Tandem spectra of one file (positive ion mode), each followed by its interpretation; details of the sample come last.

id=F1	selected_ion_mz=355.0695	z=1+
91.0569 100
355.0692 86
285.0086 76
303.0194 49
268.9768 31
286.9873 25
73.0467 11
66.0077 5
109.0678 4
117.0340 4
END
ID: Likely siloxane background ion. RT 9 s.

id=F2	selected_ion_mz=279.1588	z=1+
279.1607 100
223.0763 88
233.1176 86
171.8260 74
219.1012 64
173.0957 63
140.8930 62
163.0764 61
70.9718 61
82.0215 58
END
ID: Best ion formula, uncertain: C16H23O4+. A better scan would help confirm this. RT 12 s.

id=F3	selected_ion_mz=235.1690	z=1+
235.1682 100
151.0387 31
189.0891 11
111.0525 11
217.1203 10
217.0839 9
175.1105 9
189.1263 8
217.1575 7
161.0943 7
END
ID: The ion is C15H23O2+. A better scan would help confirm this. RT 13 s.

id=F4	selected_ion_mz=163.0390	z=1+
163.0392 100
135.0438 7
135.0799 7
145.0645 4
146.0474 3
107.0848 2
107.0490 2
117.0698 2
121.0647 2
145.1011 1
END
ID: Best ion formula, uncertain: C9H7O3+. Possibly formed in the source. RT 15 s.

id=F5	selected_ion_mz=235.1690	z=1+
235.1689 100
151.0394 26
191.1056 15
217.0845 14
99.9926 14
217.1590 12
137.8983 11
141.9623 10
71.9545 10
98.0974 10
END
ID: Best ion formula, uncertain: C15H23O2+. Possibly formed in the source. RT 33 s.

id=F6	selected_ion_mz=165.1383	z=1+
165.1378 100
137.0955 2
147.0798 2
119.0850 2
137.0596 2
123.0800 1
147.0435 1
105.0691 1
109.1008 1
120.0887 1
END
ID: By mass alone: 119.0850 C9H11+, 109.1008 C8H13+, 105.0691 C8H9+. No formula scored well. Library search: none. RT 40 s.

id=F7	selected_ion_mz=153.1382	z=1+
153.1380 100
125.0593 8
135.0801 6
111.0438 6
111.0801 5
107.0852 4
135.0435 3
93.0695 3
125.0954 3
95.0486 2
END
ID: Best ion formula, uncertain: C9H17N2+. The call may need more than this one scan. RT 44 s.

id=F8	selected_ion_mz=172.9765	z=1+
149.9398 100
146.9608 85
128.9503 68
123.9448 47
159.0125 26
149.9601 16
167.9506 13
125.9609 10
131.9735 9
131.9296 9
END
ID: Likely inorganic or metal-containing ion. RT 45 s.

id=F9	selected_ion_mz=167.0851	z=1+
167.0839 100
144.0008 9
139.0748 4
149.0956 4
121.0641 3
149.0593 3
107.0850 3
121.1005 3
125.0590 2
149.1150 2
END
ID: Best ion formula, uncertain: C13H11+. Possibly formed in the source. RT 45 s.

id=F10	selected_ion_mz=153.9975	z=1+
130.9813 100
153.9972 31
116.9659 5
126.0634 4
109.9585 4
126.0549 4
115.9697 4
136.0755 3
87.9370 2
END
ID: Likely inorganic or metal-containing ion. RT 45 s.

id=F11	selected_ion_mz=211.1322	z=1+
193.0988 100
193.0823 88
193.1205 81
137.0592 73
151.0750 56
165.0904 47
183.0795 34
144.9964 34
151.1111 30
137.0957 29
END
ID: Best ion formula, uncertain: C12H19O3+. RT 49 s.

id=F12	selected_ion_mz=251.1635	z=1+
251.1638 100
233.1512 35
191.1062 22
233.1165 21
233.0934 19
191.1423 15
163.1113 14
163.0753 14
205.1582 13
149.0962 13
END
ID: The ion is C15H23O3+. RT 49 s.
Assigned peaks: 251.1638 precursor; 205.1582 C14H21O+ (loss of CH2O2); 191.1423 C13H19O+ (loss of C2H4O2); 191.1062 C12H15O2+ (loss of C3H8O); 163.1113 C11H15O+ (loss of C4H8O2); 163.0753 C10H11O2+ (loss of C5H12O); 149.0962 C10H13O+ (loss of C5H10O2)

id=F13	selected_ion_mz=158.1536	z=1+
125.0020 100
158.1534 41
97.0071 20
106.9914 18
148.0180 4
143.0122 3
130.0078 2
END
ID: Best ion formula, uncertain: C9H20NO+. The call may need more than this one scan. RT 51 s.

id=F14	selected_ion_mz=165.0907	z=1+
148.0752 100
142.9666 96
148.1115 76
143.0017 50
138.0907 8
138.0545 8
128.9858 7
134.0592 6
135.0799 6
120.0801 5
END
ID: Best ion formula, uncertain: C10H13O2+. A better scan would help confirm this. Much of the strong signal is not assigned to this ion. RT 53 s.

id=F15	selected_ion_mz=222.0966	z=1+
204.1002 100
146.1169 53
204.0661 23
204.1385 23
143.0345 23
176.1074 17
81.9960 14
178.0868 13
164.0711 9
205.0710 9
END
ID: Best ion formula, uncertain: C8H16NO6+. Another ion of the same compound would help confirm this. RT 58 s.

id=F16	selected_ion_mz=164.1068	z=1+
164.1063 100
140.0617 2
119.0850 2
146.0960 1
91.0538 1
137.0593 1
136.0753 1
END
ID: Likely formula C10H13NO ([M+H]+, ion C10H14NO+). RT 60 s.
Assigned peaks: 164.1063 precursor; 146.0960 C10H12N+ (loss of H2O); 136.0753 C8H10NO+ (loss of C2H4); 119.0850 C9H11+ (loss of CH3NO); 91.0538 C7H7+ (loss of C3H7NO)

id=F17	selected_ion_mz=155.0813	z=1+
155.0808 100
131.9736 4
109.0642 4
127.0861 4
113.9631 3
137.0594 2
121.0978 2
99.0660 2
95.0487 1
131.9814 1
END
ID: Best ion formula, uncertain: C7H11N2O2+. RT 60 s.

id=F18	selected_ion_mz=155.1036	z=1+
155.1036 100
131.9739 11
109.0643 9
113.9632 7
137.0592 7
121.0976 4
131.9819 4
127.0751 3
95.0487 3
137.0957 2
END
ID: By mass alone: 109.0643 C7H9O+, 95.0487 C6H7O+. No formula scored well. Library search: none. RT 62 s.

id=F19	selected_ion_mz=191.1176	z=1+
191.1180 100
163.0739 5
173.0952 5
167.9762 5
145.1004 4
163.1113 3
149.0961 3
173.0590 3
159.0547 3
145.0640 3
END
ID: Best ion formula, uncertain: C11H15N2O+. RT 62 s.

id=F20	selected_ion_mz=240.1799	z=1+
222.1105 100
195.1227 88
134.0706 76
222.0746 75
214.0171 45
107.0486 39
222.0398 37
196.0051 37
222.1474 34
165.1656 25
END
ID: Best ion formula, uncertain: C10H26NO5+. A better scan would help confirm this. RT 65 s.

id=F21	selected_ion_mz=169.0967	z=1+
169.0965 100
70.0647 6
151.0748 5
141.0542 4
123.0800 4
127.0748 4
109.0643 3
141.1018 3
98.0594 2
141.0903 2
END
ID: Likely formula C8H12N2O2 ([M+H]+, ion C8H13N2O2+). RT 65 s.
Assigned peaks: 169.0965 precursor; 141.1018 C7H13N2O+ (loss of CO); 127.0748 C7H11O2+ (loss of CH2N2); 109.0643 C7H9O+ (loss of CH4N2O); 98.0594 C5H8NO+ (loss of C3H5NO); 70.0647 C4H8N+ (loss of C4H5NO2)
Possible structures for C8H12N2O2 [M+H]+ (probability): Cyclo(-Ala-Pro), CC1N=C(O)C2CCCN2C1=O: 0.47; not listed: 0.53

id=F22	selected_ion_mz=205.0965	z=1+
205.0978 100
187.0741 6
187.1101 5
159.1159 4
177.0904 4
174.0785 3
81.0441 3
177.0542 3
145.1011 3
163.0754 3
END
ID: The ion is C11H13N2O2+. RT 69 s.

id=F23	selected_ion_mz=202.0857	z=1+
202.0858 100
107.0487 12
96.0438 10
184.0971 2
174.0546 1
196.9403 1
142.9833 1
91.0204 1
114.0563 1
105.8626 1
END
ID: Best ion formula, uncertain: C12H12NO2+. Possibly formed in the source. RT 73 s.
Assigned peaks: 202.0858 precursor; 174.0546 C10H8NO2+ (loss of C2H4); 107.0487 C7H7O+ (loss of C5H5NO); 96.0438 C5H6NO+ (loss of C7H6O)

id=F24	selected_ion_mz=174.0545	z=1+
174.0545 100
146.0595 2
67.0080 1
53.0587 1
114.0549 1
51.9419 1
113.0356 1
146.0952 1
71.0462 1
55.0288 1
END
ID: Likely formula C10H7NO2 ([M+H]+, ion C10H8NO2+). RT 73 s.

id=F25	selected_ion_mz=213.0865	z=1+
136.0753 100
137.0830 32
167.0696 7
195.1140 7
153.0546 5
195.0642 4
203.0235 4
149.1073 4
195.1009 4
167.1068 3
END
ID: By mass alone: 136.0753 C8H10NO+. Often a marker: 136.0753 (tyrosine immonium); isomers are possible. Formula candidates: C9H13N2O4+ (44% of fragment height). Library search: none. RT 80 s.

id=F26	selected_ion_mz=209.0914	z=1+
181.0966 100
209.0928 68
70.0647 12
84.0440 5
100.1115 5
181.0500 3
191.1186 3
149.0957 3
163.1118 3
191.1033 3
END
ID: Best ion formula, uncertain: C10H13N2O3+. RT 89 s.
Assigned peaks: 209.0928 precursor; 181.0966 C9H13N2O2+ (loss of CO); 84.0440 C4H6NO+ (loss of C6H7NO2); 70.0647 C4H8N+ (loss of C6H5NO3)
Possible structures (probability): Cyclo(Pro-Glu), O=C(O)CCC1NC(=O)C2CCCN2C1=O as [M+H-H2O]+: 0.49; 1,7-diazatricyclo[7.3.0.03,7]dodecane-2,6,8-trione, O=C1C2CCC(=O)N2C(=O)C2CCCN12 as [M+H]+: 0.14; not listed: 0.37

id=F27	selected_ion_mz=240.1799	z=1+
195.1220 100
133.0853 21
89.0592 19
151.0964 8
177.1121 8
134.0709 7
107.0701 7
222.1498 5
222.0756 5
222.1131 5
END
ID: Likely formula C10H22O5 ([M+NH4]+, ion C10H26NO5+). A better scan would help confirm this. RT 90 s.
Assigned peaks: 195.1220 C8H19O5+ (loss of C2H7N); 177.1121 C8H17O4+ (loss of C2H9NO); 151.0964 C6H15O4+ (loss of C4H11NO); 107.0701 C4H11O3+ (loss of C6H15NO2); 89.0592 C4H9O2+ (loss of C6H17NO3)
Possible structures for C10H22O5 [M+NH4]+ (probability): 3,6,9,12-Tetraoxatetradecan-1-ol, CCOCCOCCOCCOCCO: 0.35; not listed: 0.65

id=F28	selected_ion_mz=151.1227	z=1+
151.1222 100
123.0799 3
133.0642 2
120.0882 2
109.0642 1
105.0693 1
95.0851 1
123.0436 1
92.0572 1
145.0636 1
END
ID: By mass alone: 105.0693 C8H9+, 95.0851 C7H11+. No formula scored well. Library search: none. RT 100 s.

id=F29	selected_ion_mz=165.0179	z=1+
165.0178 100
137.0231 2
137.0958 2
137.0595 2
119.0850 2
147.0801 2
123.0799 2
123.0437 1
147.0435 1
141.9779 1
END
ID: Best ion formula, uncertain: C8H5O4+. Another ion of the same compound would help confirm this. RT 100 s.

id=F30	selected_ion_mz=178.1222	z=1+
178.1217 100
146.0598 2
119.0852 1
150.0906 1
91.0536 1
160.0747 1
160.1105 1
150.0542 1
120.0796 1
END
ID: The ion is C11H16NO+. RT 101 s.
Assigned peaks: 178.1217 precursor; 160.1105 C11H14N+ (loss of H2O); 150.0906 C9H12NO+ (loss of C2H4); 120.0796 C8H10N+ (loss of C3H6O); 119.0852 C9H11+ (loss of C2H5NO); 91.0536 C7H7+ (loss of C4H9NO)

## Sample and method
Source given for the study: environmental samples
Instrument: LTQ Orbitrap Elite
Study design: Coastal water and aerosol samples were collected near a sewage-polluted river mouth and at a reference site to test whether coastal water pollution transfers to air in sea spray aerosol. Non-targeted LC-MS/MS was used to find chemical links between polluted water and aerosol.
Sample: material: sea spray aerosol on filter
Project: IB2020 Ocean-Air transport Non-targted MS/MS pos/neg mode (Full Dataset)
